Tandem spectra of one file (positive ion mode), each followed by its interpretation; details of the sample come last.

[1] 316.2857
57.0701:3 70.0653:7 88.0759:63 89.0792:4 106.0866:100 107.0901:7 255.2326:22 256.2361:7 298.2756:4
Likely N,N-bis(2-hydroxyethyl)tetradecanamide, CCCCCCCCCCCCCC(=O)N(CCO)CCO or a close isomer (C18H37NO3, [M+H]+). Class: Fatty Acyls. Estimated probability 0.73. It comes off at 394 s. CE 30.
Annotated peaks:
  m/z 298.2756 C18H36NO2+ (loss of H2O)
  m/z 255.2326 C16H31O2+ (loss of C2H7NO)
  m/z 106.0866 C4H12NO2+
  m/z 88.0759 C4H10NO+
  m/z 70.0653 C4H8N+
Candidates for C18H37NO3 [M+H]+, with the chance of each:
  N,N-bis(2-hydroxyethyl)tetradecanamide, CCCCCCCCCCCCCC(=O)N(CCO)CCO: 73%
  something else: 27%

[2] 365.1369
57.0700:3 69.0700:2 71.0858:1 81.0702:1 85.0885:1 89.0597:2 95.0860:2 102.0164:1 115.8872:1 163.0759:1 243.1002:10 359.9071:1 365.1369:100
Tentative composition C20H22NaO5+. Estimated probability 0.60. It comes off at 398 s. CE 30.
Annotated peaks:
  m/z 365.1369 C20H22NaO5+ (precursor)
  m/z 243.1002 C13H16NaO3+
  m/z 163.0759 C10H11O2+
  m/z 95.0860 C7H11+
  m/z 81.0702 C6H9+
  m/z 71.0858 C5H11+
  m/z 69.0700 C5H9+
  m/z 57.0700 C4H9+

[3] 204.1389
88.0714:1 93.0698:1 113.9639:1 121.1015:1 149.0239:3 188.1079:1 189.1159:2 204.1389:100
Tentative composition C13H18NO+. It comes off at 391 s. CE 30.

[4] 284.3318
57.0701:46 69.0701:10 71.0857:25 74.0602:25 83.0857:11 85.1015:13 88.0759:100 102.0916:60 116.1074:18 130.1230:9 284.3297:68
Tentative composition C19H42N+. The spectrum may be mixed. It comes off at 389 s. CE 30.

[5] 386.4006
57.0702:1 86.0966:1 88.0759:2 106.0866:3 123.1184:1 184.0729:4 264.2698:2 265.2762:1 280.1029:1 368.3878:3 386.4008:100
By mass alone: 106.0866 C4H12NO2+, 88.0759 C4H10NO+, 86.0966 C5H12N+, 57.0702 C4H9+. It comes off at 392 s. CE 30.

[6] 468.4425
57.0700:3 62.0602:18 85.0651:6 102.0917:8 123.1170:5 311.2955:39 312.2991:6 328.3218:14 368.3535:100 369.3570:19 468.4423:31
Likely CCCCCCCCCCCCCCCCCC(=O)OCCN1C(C)(C)CC(O)CC1(C)C or a close isomer (C29H57NO3, [M+H]+). Class: Fatty Acyls. Estimated probability 0.71. It comes off at 391 s. CE 30.
Annotated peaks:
  m/z 468.4423 C29H58NO3+ (precursor)
  m/z 368.3535 C23H46NO2+
  m/z 328.3218 C20H42NO2+
  m/z 311.2955 C20H39O2+
  m/z 123.1170 C9H15+
  m/z 102.0917 C5H12NO+
  m/z 85.0651 C5H9O+
  m/z 62.0602 C2H8NO+
Candidates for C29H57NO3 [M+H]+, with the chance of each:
  CCCCCCCCCCCCCCCCCC(=O)OCCN1C(C)(C)CC(O)CC1(C)C: 71%
  something else: 29%

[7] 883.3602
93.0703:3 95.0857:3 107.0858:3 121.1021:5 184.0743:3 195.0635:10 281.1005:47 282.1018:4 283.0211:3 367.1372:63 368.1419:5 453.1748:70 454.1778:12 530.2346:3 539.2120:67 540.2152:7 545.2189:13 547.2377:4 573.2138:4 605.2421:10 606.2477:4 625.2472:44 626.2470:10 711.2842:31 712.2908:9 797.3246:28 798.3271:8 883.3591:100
Tentative composition C40H60NaO20+. Class: Carboxylic acids and derivatives. Estimated probability 0.89. It comes off at 394 s. CE 30.
Annotated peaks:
  m/z 883.3591 C40H60NaO20+ (precursor)
  m/z 711.2842 C32H48NaO16+
  m/z 625.2472 C28H42NaO14+
  m/z 605.2421 C25H42NaO15+
  m/z 547.2377 C23H40NaO13+
  m/z 539.2120 C24H36NaO12+
  m/z 453.1748 C20H30NaO10+
  m/z 367.1372 C16H24NaO8+
  m/z 281.1005 C12H18NaO6+
  m/z 195.0635 C8H12NaO4+
  m/z 121.1021 C9H13+
  m/z 95.0857 C7H11+
  m/z 93.0703 C7H9+

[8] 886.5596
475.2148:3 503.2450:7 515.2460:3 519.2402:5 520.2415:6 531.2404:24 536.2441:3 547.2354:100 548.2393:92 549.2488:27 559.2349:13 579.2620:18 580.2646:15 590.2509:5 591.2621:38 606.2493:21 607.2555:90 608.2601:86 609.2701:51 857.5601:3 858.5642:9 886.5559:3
Likely formula C55H72N4O6 ([M+H]+, ion C55H73N4O6+). Class: Tetrapyrroles and derivatives. The selected precursor is its M+1 isotope peak. Estimated probability 0.84. It comes off at 392 s. CE 30.

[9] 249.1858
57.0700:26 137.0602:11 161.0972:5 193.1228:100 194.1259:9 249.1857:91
Likely 3',5'-Bis(tert-butyl)-4'-hydroxyacetophenone, CC(=O)c1cc(C(C)(C)C)c(O)c(C(C)(C)C)c1 (C16H24O2, [M+H]+). Estimated probability 0.75. It comes off at 391 s. CE 30.
Annotated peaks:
  m/z 249.1857 C16H25O2+ (precursor)
  m/z 193.1228 C12H17O2+ (loss of C4H8)
  m/z 161.0972 C11H13O+ (loss of C5H12O)
  m/z 137.0602 C8H9O2+
  m/z 57.0700 C4H9+
Candidates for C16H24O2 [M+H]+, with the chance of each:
  3',5'-Bis(tert-butyl)-4'-hydroxyacetophenone, CC(=O)c1cc(C(C)(C)C)c(O)c(C(C)(C)C)c1: 75%
  1-(3,5-ditert-butyl-2-hydroxyphenyl)ethanone, CC(=O)c1cc(C(C)(C)C)cc(C(C)(C)C)c1O: 3%
  7-tert-butyl-2,2,8-trimethyl-3,4-dihydrochromen-6-ol, Cc1c2c(cc(O)c1C(C)(C)C)CCC(C)(C)O2: 3%
  something else: 19%

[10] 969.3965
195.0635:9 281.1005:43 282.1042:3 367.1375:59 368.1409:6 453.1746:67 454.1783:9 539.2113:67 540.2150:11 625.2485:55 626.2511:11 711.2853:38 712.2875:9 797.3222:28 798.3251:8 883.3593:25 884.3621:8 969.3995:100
Likely formula C44H66O22 ([M+Na]+, ion C44H66NaO22+). Estimated probability 0.84. It comes off at 400 s. CE 30.
Annotated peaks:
  m/z 969.3995 C44H66NaO22+ (precursor)
  m/z 883.3593 C40H60NaO20+ (loss of C4H6O2)
  m/z 797.3222 C36H54NaO18+
  m/z 711.2853 C32H48NaO16+
  m/z 625.2485 C28H42NaO14+
  m/z 539.2113 C24H36NaO12+
  m/z 453.1746 C20H30NaO10+
  m/z 367.1375 C16H24NaO8+
  m/z 281.1005 C12H18NaO6+
  m/z 195.0635 C8H12NaO4+
Candidates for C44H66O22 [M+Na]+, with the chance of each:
  CC1CC(=O)OC(C)CC(=O)OC(C)CC(=O)OC(C)CC(=O)OC(C)CC(=O)OC(C)CC(=O)OC(C)CC(=O)OC(C)CC(=O)OC(C)CC(=O)OC(C)CC(=O)OC(C)CC(=O)O1 (in silico): 18%
  something else: 82%

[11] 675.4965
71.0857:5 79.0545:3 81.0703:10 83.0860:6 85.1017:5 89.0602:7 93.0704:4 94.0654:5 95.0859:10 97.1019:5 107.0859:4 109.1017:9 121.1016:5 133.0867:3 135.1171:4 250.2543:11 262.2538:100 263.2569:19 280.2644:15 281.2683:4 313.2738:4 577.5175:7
By mass alone: 121.1016 C9H13+, 109.1017 C8H13+, 97.1019 C7H13+, 95.0859 C7H11+, 89.0602 C4H9O2+, 85.1017 C6H13+, 83.0860 C6H11+, 81.0703 C6H9+. It comes off at 387 s. CE 30.

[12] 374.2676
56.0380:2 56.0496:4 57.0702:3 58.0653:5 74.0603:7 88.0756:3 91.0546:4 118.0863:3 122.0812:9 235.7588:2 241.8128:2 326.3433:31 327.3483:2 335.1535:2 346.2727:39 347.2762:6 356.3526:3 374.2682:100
Losses from the precursor: CO to 346.2727. By mass alone: 122.0812 C4H12NO3+, 118.0863 C5H12NO2+, 91.0546 C7H7+, 88.0756 C4H10NO+, 74.0603 C3H8NO+, 58.0653 C3H8N+, 57.0702 C4H9+, 56.0496 C3H6N+. It comes off at 383 s. CE 30.

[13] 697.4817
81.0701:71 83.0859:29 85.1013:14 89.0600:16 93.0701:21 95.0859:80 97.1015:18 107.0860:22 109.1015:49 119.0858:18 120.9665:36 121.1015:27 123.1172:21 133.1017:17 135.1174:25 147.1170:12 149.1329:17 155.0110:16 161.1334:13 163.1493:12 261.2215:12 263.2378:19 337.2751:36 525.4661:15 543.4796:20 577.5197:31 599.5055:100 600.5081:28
Tentatively the lipid PA 36:4 (C39H69O8P, [M+H]+). Estimated probability 0.55. It comes off at 387 s. CE 30.
Annotated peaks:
  m/z 599.5055 C39H67O4+ (loss of H3PO4)
  m/z 577.5197 C37H69O4+
  m/z 543.4796 C36H63O3+
  m/z 337.2751 C21H37O3+
  m/z 263.2378 C18H31O+
  m/z 261.2215 C18H29O+
  m/z 163.1493 C12H19+
  m/z 161.1334 C12H17+
  m/z 155.0110 C3H8O5P+
  m/z 149.1329 C11H17+
  m/z 147.1170 C11H15+
  m/z 135.1174 C10H15+
  m/z 133.1017 C10H13+
  m/z 123.1172 C9H15+
  m/z 121.1015 C9H13+
  m/z 119.0858 C9H11+
  m/z 109.1015 C8H13+
  m/z 107.0860 C8H11+
  m/z 97.1015 C7H13+
  m/z 95.0859 C7H11+
  m/z 93.0701 C7H9+
  m/z 85.1013 C6H13+
  m/z 83.0859 C6H11+
  m/z 81.0701 C6H9+

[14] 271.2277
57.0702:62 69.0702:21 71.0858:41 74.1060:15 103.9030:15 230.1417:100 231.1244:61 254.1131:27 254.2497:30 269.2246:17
By mass alone: 71.0858 C5H11+, 69.0702 C5H9+, 57.0702 C4H9+. It comes off at 388 s. CE 30.

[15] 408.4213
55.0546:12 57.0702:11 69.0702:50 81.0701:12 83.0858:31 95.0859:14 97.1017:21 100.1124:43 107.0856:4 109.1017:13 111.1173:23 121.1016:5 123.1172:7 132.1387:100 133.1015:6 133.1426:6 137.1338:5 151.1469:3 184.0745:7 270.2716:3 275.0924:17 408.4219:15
Tentative composition C27H54NO+. Estimated probability 0.51. It comes off at 389 s. CE 30.
Annotated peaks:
  m/z 408.4219 C27H54NO+ (precursor)
  m/z 137.1338 C10H17+
  m/z 133.1015 C10H13+
  m/z 132.1387 C7H18NO+
  m/z 123.1172 C9H15+
  m/z 121.1016 C9H13+
  m/z 111.1173 C8H15+
  m/z 109.1017 C8H13+
  m/z 100.1124 C6H14N+
  m/z 97.1017 C7H13+
  m/z 95.0859 C7H11+
  m/z 83.0858 C6H11+
  m/z 81.0701 C6H9+
  m/z 69.0702 C5H9+
  m/z 57.0702 C4H9+
  m/z 55.0546 C4H7+

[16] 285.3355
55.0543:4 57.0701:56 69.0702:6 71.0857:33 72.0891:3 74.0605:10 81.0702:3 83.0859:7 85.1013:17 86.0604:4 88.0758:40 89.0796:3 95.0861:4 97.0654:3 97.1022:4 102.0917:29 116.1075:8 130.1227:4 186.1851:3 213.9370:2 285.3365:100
Composition C19H42N+; not identified further. Class: Organonitrogen compounds. The selected precursor is its M+1 isotope peak. Estimated probability 0.98. The spectrum may be mixed. It comes off at 385 s. CE 30.

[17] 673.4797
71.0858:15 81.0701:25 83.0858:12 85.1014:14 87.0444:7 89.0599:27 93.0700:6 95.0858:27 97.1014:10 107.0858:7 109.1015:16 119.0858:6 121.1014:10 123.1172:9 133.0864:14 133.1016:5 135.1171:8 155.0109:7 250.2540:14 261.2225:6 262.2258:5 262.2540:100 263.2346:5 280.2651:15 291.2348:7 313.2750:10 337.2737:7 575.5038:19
Composition C37H70O8P+; not identified further. Class: Glycerophospholipids. A better scan would help confirm this. Estimated probability 0.95. It comes off at 396 s. CE 30.
Annotated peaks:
  m/z 575.5038 C37H67O4+ (loss of H3PO4)
  m/z 313.2750 C19H37O3+
  m/z 261.2225 C18H29O+
  m/z 155.0109 C3H8O5P+
  m/z 135.1171 C10H15+
  m/z 133.1016 C10H13+
  m/z 123.1172 C9H15+
  m/z 121.1014 C9H13+
  m/z 119.0858 C9H11+
  m/z 109.1015 C8H13+
  m/z 107.0858 C8H11+
  m/z 97.1014 C7H13+
  m/z 95.0858 C7H11+
  m/z 93.0700 C7H9+
  m/z 87.0444 C4H7O2+
  m/z 85.1014 C6H13+
  m/z 83.0858 C6H11+
  m/z 81.0701 C6H9+
  m/z 71.0858 C5H11+

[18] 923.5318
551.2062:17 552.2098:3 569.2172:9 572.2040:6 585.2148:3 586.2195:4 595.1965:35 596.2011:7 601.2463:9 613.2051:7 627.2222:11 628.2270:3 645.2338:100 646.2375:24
Likely formula C55H72N4O7 ([M+Na]+, ion C55H72N4NaO7+). Class: Tetrapyrroles and derivatives. Another ion of the same compound would help confirm this. Estimated probability 0.73. It comes off at 385 s. CE 30.
Annotated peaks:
  m/z 645.2338 C35H34N4NaO7+
  m/z 627.2222 C35H32N4NaO6+
  m/z 601.2463 C36H33N4O5+
  m/z 595.1965 C34H28N4NaO5+
  m/z 569.2172 C33H30N4NaO4+

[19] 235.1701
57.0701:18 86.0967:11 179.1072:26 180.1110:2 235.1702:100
Losses from the precursor: C4H8 to 179.1072. By mass alone: 86.0967 C5H12N+, 57.0701 C4H9+. It comes off at 390 s. CE 30.

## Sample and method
Sample origin: Chryseobacterium timonianum
Acquired on: Thermo Orbitrap Exploris 120
Study design: Psychrophilic and thermophilic bacterial isolates from raw cow milk were re-inoculated into sterilized milk to profile their metabolites. The study asks how the two groups differ in metabolic signatures relevant to milk spoilage and safety. Each isolate has one run per ion mode.
This injection: strain: isolate C5; material: sterilized milk culture; treatment: psychrophilic isolate inoculated, 6.5 C for 10 days; method: positive ion mode; group: psychrophile
Dataset: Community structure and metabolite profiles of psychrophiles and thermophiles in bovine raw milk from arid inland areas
